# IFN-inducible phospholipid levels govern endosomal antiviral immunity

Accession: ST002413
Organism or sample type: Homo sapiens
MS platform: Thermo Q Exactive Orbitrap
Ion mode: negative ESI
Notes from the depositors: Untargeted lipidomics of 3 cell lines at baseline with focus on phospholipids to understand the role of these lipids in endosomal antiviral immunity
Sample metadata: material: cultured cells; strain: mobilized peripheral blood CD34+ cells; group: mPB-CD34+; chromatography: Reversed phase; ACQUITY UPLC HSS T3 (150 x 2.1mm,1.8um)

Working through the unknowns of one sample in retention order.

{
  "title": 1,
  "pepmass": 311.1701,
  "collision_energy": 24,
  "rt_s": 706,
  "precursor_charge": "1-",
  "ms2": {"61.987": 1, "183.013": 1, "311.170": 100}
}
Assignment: Tentative composition C17H27O3S-. A better scan would help confirm this.
Peaks: 183.013 = C8H7O3S- (C9H20 lost); 311.170 = precursor

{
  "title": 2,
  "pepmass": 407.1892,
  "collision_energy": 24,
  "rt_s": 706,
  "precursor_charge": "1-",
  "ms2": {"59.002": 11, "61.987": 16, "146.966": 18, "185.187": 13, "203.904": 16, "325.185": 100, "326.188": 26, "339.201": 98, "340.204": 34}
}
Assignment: Tentative composition C20H32NaO5S-. Another ion of the same compound would help confirm this.
Peaks: 325.185 = C18H29O3S- (C2H3NaO2 lost); 339.201 = C19H31O3S- (CHNaO2 lost)

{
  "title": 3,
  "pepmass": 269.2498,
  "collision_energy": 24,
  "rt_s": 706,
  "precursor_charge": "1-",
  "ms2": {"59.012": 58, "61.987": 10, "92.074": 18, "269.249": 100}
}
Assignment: Tentative composition C17H33O2-. The spectrum may be mixed.
